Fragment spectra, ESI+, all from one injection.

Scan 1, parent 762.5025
120.9658 6
184.0736 25
306.2838 5
337.2721 16
426.2376 18 C20H38NNaO5P+
427.2404 4
439.2180 4
457.2335 100
458.2367 21
762.5011 17 C41H74NNaO8P+ (precursor)
Assignment: Tentatively LNAPE 18:2/N-18:2, CCCCCC=CCC=CCCCCCCCC(=O)NCCOP(=O)(O)OCC(O)COC(=O)CCCCCCCC=CCC=CCCCCC or a related isomer (C41H74NO8P, [M+Na]+). RT = 8.7 min.
Structure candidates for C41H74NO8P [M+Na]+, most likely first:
- LNAPE 18:2/N-18:2, CCCCCC=CCC=CCCCCCCCC(=O)NCCOP(=O)(O)OCC(O)COC(=O)CCCCCCCC=CCC=CCCCCC, p=0.67
- something else, p=0.33

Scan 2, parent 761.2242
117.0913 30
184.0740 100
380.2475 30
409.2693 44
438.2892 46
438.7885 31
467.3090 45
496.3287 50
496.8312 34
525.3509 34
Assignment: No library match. Formula: undetermined. Low-mass fragments fit 117.0913 C6H13O2+. RT = 10.1 min

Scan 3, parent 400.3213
103.0540 4 C8H7+
120.0799 19 C8H10N+
121.0648 100 C8H9O+
122.0669 7
123.1186 4
138.0932 12
166.0876 5
400.3192 6 C26H42NO2+ (precursor)
Assignment: Likely formula C26H41NO2 ([M+H]+, ion C26H42NO2+). RT = 8.4 min

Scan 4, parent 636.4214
109.1003 9 C8H13+
155.1055 6 C9H15O2+
173.1141 6
198.1494 18 C11H20NO2+
229.1386 5
495.4055 100 C30H55O5+
496.4105 36
497.4113 5
510.2248 5
618.4087 6
Assignment: A weak lead: PE 27:1;O, C32H62NO9P, [M+H]+. RT = 8.6 min

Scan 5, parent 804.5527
146.9811 70 C2H5NaO4P+
184.0729 10
599.5034 23 C39H67O4+
600.5074 11
621.4865 73
622.4903 26
623.4926 8
745.4786 60 C41H71NaO8P+ loss of C3H9N
746.4811 28
804.5515 100
Assignment: A weak lead: PC 36:4, C44H80NO8P, [M+Na]+. RT = 9.4 min

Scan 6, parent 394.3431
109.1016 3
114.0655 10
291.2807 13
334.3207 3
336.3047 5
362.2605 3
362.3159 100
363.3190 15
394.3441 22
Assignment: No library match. Ranked ion formulas (unconfirmed): C23H44N3O2+ 0.49. Losses from the precursor: CH4O to 362.3159. Low-mass fragments fit 114.0655 C4H8N3O+. RT = 8.1 min

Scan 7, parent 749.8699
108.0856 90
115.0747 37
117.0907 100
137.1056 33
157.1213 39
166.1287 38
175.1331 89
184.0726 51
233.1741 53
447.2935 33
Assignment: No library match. Formula: undetermined. Low-mass fragments fit 117.0907 C6H13O2+. RT = 10.1 min

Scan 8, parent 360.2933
105.0360 25 C4H9OS+
105.0691 4 C8H9+
119.0850 4 C9H11+
122.0625 8 C4H12NOS+
133.0984 5
157.1033 4
296.2955 100 C19H38NO+ loss of CH4OS
297.2949 14
340.3528 6
358.3682 29
Assignment: Best ion formula, uncertain: C20H42NO2S+. RT = 7.8 min

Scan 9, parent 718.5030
184.0736 100 C5H15NO4P+
185.0764 8
304.2653 7
305.2702 7
306.2775 10 C20H36NO+
599.5056 21
600.5068 18
621.4850 24 C34H70O7P+ loss of C4H3NO2
622.4888 12
718.5018 12 C38H73NO9P+ (precursor)
Assignment: Best ion formula, uncertain: C38H73NO9P+. RT = 9.1 min

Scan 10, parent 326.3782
184.0714 6
184.2055 4 C12H26N+
186.2208 25 C12H28N+
326.3784 100 C22H48N+ (precursor)
Assignment: Likely Didecyl-dimethylammonium, CCCCCCCCCC[N+](C)(C)CCCCCCCCCC or a close isomer (C22H48N, [M]+). RT = 8.0 min.
Structure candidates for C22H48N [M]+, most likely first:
- Didecyl-dimethylammonium, CCCCCCCCCC[N+](C)(C)CCCCCCCCCC, p=0.88
- something else, p=0.12

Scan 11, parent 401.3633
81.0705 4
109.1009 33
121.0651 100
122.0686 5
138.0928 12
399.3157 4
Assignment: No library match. Ranked ion formulas (unconfirmed): C24H49O4+ 0.66. Top candidate: [M+H]+ of C24H48O4. Under C24H49O4+: assigned ions: 121.0651 C8H9O+, 109.1009 C8H13+, 81.0705 C6H9+. RT = 9.2 min

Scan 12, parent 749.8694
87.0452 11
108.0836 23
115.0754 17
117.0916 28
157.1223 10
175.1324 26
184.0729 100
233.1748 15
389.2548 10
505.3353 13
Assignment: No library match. Formula: undetermined. Low-mass fragments fit 157.1223 C9H17O2+, 115.0754 C6H11O2+. RT = 9.6 min

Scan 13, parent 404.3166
120.0801 100 C8H10N+
121.0647 15 C8H9O+
122.0675 3
131.0467 5
149.0608 5
166.0864 28 C9H12NO2+
167.0933 6
Assignment: Tentatively Phe-C16:0, CCCCCCCCCCCCCCCC(=O)NC(Cc1ccccc1)C(=O)O or a related isomer (C25H41NO3, [M+H]+). RT = 8.8 min.
Structure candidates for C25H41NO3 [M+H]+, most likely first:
- Phe-C16:0, CCCCCCCCCCCCCCCC(=O)NC(Cc1ccccc1)C(=O)O, p=0.60
- PABA-C18:0, CCCCCCCCCCCCCCCCCC(=O)Nc1ccc(C(=O)O)cc1, p=0.13
- something else, p=0.27

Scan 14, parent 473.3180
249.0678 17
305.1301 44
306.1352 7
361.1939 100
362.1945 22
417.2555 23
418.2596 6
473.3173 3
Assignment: Likely formula C29H45O3P ([M+H]+, ion C29H46O3P+). RT = 9.8 min

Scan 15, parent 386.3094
105.0368 16 C4H9OS+
122.0625 6 C4H12NOS+
322.3104 100 C21H40NO+ loss of CH4OS
323.3138 19
324.3172 3
Assignment: Likely formula C22H43NO2S ([M+H]+, ion C22H44NO2S+). RT = 8.0 min.
Structure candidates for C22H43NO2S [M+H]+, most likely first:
- CCCCCCCCC=CCCCCCCCC(=O)NCCCS(C)=O (in silico), p=0.19
- something else, p=0.81

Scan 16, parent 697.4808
81.0693 8 C6H9+
123.1178 6
155.0106 10 C3H8O5P+
245.2261 9 C18H29+
263.2397 17
337.2755 21
338.2789 5
599.5045 100 C39H67O4+ loss of H3PO4
600.5061 43
601.5123 13
Assignment: Best ion formula, uncertain: C39H70O8P+. Another ion of the same compound would help confirm this. RT = 9.5 min

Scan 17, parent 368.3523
184.0752 5
309.2781 100 C20H37O2+ loss of C3H9N
310.2822 19
368.3519 11 C23H46NO2+ (precursor)
Assignment: Likely formula C23H46NO2 ([M]+, ion C23H46NO2+). RT = 7.9 min

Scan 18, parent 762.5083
184.0723 79
185.0783 4
195.0091 4
306.2826 4
337.2734 10 C21H37O3+
439.2256 5 C23H36O6P+
457.2313 100 C21H39NaO7P+
458.2376 22
759.5713 4
762.5079 17 C41H74NNaO8P+ (precursor)
Assignment: Composition C41H74NNaO8P+; not identified further. RT = 9.2 min

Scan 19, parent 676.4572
184.0734 100 C5H15NO4P+
185.0758 8
348.2870 38
349.2910 11
676.4542 9 C35H67NO9P+ (precursor)
Assignment: Likely formula C35H66NO9P ([M+H]+, ion C35H67NO9P+). Class: Glycerophospholipids. RT = 8.2 min

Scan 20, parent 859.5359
123.1181 3
184.0724 12 C9H12O4+•
263.2351 7
283.0181 19
337.2729 6 C21H37O3+
599.5040 100 C39H67O4+
600.5078 44
601.5108 13
802.5239 3
856.5029 5
Assignment: A weak lead: PI 36:4, C45H79O13P, [M+H]+. RT = 8.4 min

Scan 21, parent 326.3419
256.2635 52 C16H34NO+ loss of C5H10
257.2654 7
326.3417 100 C21H44NO+ (precursor)
Assignment: Likely formula C21H43NO ([M+H]+, ion C21H44NO+). RT = 9.5 min

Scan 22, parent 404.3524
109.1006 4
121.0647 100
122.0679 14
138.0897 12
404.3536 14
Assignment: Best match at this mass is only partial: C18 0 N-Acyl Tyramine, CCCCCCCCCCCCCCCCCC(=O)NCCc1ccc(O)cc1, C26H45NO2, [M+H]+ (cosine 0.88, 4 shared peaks). Ranked ion formulas (unconfirmed): C26H46NO2+ 0.74. Top candidate: [M+H]+ of C26H45NO2. Under C26H46NO2+: assigned ions: 121.0647 C8H9O+, 109.1006 C8H13+. RT = 9.2 min

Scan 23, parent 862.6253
264.2682 100 C18H34N+
265.2694 15
282.2770 18
283.0189 23
502.4962 11 C34H64NO+
520.5096 60 C34H66NO2+
521.5118 26
601.5193 58
602.5225 19
844.6113 14 C46H86NO12+ loss of H2O
Assignment: A weak lead: Hex2Cer 34:1;O2, C46H87NO13, [M+H]+. RT = 10.1 min

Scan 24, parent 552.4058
104.1060 17 C5H14NO+
124.9974 5
184.0732 100 C5H15NO4P+
258.1107 6 C8H21NO6P+
369.3408 4
534.3930 10 C28H57NO6P+ loss of H2O
535.3820 4
552.4026 33 C28H59NO7P+ (precursor)
Assignment: A weak lead: LPC 20:0, C28H58NO7P, [M+H]+. RT = 8.3 min

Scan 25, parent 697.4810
109.0998 5
121.0995 5
155.0108 7 C3H8O5P+
184.0726 6
263.2355 18
337.2723 18 C21H37O3+
597.4862 5 C39H65O4+ loss of H5O4P
599.5037 100 C39H67O4+ loss of H3PO4
600.5099 39
601.5137 11
Assignment: A weak lead: PA 36:4, C39H69O8P, [M+H]+. RT = 8.9 min

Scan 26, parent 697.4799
109.1003 7 C8H13+
184.0732 7
262.2531 19
263.2368 22 C18H31O+
337.2741 21 C21H37O3+
516.4777 7
597.4849 10 C39H65O4+ loss of H5O4P
599.5041 100 C39H67O4+ loss of H3PO4
600.5051 46
601.5129 11
Assignment: A weak lead: PA 36:4, C39H69O8P, [M+H]+. RT = 10.0 min

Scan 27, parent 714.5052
125.0016 5
184.0734 100 C5H15NO4P+
263.2348 6
282.2798 5 C18H36NO+
304.2637 39 C20H34NO+
305.2665 7
573.4833 5
599.5068 35
600.5107 18 C35H71NO4P+
621.4855 12 C34H70O7P+ loss of C5H3NO
Assignment: Best ion formula, uncertain: C39H73NO8P+. RT = 9.1 min

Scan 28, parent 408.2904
136.0752 8 C8H10NO+
164.1059 6 C10H14NO+
218.1505 5 C12H21NNaO+
337.2016 5
344.2924 32 C21H39NNaO+ loss of CH4OS
345.2961 11
393.2681 6
408.2906 100 C22H43NNaO2S+ (precursor)
Assignment: Likely formula C22H43NO2S ([M+Na]+, ion C22H43NNaO2S+). Another ion of the same compound would help confirm this. RT = 8.0 min

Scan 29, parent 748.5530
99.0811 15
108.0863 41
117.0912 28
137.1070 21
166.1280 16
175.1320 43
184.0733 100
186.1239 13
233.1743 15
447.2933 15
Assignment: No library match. Formula: undetermined. Low-mass fragments fit 137.1070 C8H13N2+, 117.0912 C6H13O2+. RT = 9.8 min

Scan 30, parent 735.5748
184.0739 10
306.2795 76
307.2807 3
337.2746 15 C21H37O3+
379.2825 100
380.2854 25
381.2881 5
599.5068 4
Assignment: Best ion formula, uncertain: C42H80NaO8+. RT = 8.6 min

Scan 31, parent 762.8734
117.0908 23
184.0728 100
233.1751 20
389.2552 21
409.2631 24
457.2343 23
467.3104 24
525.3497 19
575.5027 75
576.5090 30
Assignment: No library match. Formula: undetermined. Low-mass fragments fit 117.0908 C6H13O2+. RT = 9.8 min

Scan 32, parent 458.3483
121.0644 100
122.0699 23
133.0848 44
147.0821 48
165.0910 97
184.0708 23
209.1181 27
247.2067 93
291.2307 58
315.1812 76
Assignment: Best ion formula, uncertain: C25H48NO6+. Another ion of the same compound would help confirm this. RT = 7.7 min

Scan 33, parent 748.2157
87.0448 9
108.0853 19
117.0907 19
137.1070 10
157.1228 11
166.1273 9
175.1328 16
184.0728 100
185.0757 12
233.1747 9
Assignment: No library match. Formula: undetermined. Low-mass fragments fit 137.1070 C8H13N2+, 117.0907 C6H13O2+. RT = 10.0 min

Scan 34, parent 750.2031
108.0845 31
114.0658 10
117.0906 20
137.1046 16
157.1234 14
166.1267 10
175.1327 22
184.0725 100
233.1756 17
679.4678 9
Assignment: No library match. Formula: undetermined. Low-mass fragments fit 117.0906 C6H13O2+, 114.0658 C4H8N3O+. RT = 9.6 min

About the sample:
Source given for the study: food metagenome
Instrument: maXis
Preparation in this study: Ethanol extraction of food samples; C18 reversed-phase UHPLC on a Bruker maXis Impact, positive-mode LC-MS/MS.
Food group: Other_meats_based_zoo
Material: chicken 16lbs healthy adult original zoo #50
Method: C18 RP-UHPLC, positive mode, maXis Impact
Extract: ethanol
Dataset: GFOP - Food - Plate15 grain
Keywords: Global FoodOmics, GFOP, food, grain, metabolome, microbiome
